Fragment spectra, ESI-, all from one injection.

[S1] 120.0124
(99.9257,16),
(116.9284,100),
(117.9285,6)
Ion formula C3H6NO2S-; adduct and structure open. Much of the strong signal is not assigned to this ion.

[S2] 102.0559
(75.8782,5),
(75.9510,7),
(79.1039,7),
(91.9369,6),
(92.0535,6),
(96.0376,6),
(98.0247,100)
Ion C4H8NO2-, likely [M-H]- of C4H9NO2; structure open. Much of the strong signal is not assigned to this ion.

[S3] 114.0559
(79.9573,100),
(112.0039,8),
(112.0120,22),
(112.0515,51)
Ion formula C5H8NO2-; adduct and structure open.

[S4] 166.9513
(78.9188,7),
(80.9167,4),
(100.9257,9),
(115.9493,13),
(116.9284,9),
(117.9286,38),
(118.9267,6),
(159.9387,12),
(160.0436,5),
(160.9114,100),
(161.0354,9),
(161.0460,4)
Likely inorganic or metal-containing ion. (p = 0.65).

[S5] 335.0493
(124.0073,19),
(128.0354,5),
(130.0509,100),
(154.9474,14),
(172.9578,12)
Low-mass fragments fit 130.0509 C5H8NO3-, 128.0354 C5H6NO3-.

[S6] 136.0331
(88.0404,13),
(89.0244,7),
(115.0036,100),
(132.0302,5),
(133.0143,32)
Ion formula C4H7O5-; adduct and structure open. The selected precursor is its M+1 isotope peak.

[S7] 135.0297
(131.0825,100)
Ion formula C4H7O5-; adduct and structure open. Much of the strong signal is not assigned to this ion.

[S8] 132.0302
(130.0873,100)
Ion C4H6NO4-, likely [M-H]- of C4H7NO4; structure open. Much of the strong signal is not assigned to this ion.
